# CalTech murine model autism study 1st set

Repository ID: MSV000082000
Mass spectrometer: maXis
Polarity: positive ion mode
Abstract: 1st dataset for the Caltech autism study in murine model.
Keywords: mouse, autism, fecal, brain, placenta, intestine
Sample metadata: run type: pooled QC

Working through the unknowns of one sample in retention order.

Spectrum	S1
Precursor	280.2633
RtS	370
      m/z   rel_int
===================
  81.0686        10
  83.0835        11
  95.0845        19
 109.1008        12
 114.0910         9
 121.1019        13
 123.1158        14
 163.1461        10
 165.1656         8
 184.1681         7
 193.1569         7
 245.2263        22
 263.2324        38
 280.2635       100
Losses from the precursor: H2O + NH3 to 245.2263. Tentative composition C18H34NO+. (p = 0.89)

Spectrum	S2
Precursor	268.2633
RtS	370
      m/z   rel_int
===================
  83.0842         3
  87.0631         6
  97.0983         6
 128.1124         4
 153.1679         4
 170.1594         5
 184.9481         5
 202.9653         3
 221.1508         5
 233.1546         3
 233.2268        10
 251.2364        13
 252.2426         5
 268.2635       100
Losses from the precursor: NH3 to 251.2364, H2O + NH3 to 233.2268. Tentative composition C17H34NO+.

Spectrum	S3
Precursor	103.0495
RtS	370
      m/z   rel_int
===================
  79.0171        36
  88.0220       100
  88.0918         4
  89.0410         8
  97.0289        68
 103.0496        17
Tentative composition C3H7N2O2+. A better scan would help confirm this. Some main peaks are unassigned, so the spectrum may be mixed.

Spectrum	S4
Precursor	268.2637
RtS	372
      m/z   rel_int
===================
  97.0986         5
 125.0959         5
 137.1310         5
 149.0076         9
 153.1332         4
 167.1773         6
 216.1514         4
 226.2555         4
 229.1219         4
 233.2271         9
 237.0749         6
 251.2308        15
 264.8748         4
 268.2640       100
Losses from the precursor: H2O + NH3 to 233.2271. Tentative composition C17H34NO+.

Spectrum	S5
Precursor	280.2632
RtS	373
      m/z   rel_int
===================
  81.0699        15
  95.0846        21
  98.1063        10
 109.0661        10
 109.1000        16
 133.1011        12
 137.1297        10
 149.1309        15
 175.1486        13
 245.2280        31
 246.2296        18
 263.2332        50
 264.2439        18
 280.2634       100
Ion formula C18H34NO+; adduct and structure open.

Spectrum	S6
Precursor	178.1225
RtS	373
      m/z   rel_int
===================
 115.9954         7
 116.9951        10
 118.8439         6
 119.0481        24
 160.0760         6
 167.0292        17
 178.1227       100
Losses from the precursor: C3H9N to 119.0481. Tentative composition C11H16NO+.

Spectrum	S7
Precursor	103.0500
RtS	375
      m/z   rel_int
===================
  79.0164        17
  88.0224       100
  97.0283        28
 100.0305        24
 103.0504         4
Tentative composition C3H7N2O2+. A better scan would help confirm this. Some main peaks are unassigned, so the spectrum may be mixed.

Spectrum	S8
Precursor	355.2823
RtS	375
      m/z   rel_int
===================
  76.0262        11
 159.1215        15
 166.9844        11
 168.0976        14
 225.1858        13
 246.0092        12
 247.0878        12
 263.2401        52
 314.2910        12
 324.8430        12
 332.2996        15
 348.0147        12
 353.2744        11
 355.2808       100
Tentative composition C21H39O4+. A better scan would help confirm this. Some main peaks are unassigned, so the spectrum may be mixed.

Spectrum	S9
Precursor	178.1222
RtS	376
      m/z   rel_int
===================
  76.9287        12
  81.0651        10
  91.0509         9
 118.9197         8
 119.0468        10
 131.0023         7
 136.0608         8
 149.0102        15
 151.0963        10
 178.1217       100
Tentative composition C11H16NO+.

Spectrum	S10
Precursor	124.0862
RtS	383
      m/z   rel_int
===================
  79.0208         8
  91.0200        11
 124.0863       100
Tentative composition C6H10N3+. A better scan would help confirm this.

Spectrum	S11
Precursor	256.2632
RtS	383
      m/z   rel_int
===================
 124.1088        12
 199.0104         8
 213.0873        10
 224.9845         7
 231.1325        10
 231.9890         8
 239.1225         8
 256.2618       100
Tentative composition C16H34NO+. A better scan would help confirm this.

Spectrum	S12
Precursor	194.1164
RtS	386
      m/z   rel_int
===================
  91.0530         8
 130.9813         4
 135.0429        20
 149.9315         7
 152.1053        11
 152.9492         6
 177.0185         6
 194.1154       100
Losses from the precursor: C2H2O to 152.1053, C3H9N to 135.0429. C11H16NO2+; most likely C11H15NO2 as [M+H]+. No structure assigned. (p = 0.74).
Candidates for C11H15NO2 [M+H]+, with the chance of each: 0.07 1,3-Benzodioxolylbutanamine, CCC(N)Cc1ccc2c(c1)OCO2 | 0.05 CNC(C)Cc1cccc(C(=O)O)c1 (in silico) | 0.88 none of these

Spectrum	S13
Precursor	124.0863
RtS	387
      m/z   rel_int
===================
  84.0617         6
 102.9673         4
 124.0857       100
Tentative composition C6H10N3+. A better scan would help confirm this.

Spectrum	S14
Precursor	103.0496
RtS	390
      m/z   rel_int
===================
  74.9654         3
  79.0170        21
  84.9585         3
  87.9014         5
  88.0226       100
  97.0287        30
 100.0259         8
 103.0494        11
Tentative composition C3H7N2O2+. A better scan would help confirm this. Some main peaks are unassigned, so the spectrum may be mixed.

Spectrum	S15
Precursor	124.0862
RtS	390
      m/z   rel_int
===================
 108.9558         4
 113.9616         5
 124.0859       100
Tentative composition C6H10N3+. A better scan would help confirm this.

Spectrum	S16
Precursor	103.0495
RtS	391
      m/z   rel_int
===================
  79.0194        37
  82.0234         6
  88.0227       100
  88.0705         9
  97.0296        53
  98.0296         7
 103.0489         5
Tentative composition C3H7N2O2+. A better scan would help confirm this. Some main peaks are unassigned, so the spectrum may be mixed.

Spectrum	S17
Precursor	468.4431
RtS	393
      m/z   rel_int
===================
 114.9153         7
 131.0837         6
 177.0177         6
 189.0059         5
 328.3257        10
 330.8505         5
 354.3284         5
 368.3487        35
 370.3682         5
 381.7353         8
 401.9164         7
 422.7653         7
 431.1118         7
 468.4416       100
Tentative composition C29H58NO3+. A better scan would help confirm this.

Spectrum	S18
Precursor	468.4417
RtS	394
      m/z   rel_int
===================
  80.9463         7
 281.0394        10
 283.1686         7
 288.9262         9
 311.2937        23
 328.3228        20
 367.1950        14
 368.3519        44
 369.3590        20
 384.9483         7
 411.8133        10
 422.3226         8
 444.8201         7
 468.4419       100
Tentative composition C29H58NO3+.

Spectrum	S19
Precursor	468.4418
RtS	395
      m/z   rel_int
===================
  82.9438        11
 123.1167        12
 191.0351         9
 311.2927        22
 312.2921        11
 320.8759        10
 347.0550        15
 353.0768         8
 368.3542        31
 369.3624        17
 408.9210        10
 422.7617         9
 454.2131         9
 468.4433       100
Tentative composition C29H58NO3+.

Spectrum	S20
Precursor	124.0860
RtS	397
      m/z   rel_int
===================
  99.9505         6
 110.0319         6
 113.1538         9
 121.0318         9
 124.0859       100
Tentative composition C6H10N3+.

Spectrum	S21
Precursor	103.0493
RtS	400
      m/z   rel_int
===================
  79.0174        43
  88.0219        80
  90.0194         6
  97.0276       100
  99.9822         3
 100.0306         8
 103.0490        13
Tentative composition C3H7N2O2+. A better scan would help confirm this. Some main peaks are unassigned, so the spectrum may be mixed.

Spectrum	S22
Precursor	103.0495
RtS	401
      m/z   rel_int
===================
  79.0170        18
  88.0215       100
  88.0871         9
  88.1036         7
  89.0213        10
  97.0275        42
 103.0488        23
Tentative composition C3H7N2O2+. A better scan would help confirm this. Some main peaks are unassigned, so the spectrum may be mixed.

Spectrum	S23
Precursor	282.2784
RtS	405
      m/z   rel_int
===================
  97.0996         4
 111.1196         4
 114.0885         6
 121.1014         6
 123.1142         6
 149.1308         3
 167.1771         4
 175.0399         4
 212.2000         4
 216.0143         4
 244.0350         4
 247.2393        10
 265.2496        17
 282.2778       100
Losses from the precursor: H2O + NH3 to 247.2393. Likely the lipid FA 18:1 amide (C18H35NO, [M+H]+).

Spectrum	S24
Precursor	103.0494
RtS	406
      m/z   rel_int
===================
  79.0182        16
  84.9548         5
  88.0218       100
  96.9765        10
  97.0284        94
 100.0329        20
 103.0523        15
Tentative composition C3H7N2O2+. A better scan would help confirm this. Some main peaks are unassigned, so the spectrum may be mixed.

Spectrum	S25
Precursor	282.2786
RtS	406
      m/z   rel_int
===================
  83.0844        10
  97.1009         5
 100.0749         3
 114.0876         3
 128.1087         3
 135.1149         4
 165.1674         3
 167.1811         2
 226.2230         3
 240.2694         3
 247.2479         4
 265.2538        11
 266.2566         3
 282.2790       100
Ion formula C18H36NO+; adduct and structure open.

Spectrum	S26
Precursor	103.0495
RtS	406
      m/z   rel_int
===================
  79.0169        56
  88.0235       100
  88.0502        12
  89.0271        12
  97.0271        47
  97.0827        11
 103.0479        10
Tentative composition C3H7N2O2+. A better scan would help confirm this. Some main peaks are unassigned, so the spectrum may be mixed.

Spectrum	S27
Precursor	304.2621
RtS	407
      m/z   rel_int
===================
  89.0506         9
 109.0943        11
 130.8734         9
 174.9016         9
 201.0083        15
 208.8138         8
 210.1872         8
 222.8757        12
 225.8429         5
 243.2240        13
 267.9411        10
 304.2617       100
Ion formula C18H35NNaO+; adduct and structure open. Another ion of the same compound would help confirm this.

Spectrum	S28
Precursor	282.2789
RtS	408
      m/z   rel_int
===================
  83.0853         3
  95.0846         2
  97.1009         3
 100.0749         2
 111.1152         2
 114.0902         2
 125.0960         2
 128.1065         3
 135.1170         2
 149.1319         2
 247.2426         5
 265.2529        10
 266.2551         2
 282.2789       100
Losses from the precursor: NH3 to 265.2529, H2O + NH3 to 247.2426. C18H36NO+; most likely C18H35NO as [M+H]+. No structure assigned. (p = 0.84)

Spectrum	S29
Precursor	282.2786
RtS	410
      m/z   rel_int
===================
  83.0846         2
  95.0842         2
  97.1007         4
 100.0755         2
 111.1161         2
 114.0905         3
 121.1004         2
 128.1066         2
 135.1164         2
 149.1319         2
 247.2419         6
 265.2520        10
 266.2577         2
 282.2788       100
Losses from the precursor: NH3 to 265.2520, H2O + NH3 to 247.2419. Tentatively the lipid FA 18:1 amide (C18H35NO, [M+H]+). (p = 0.53)
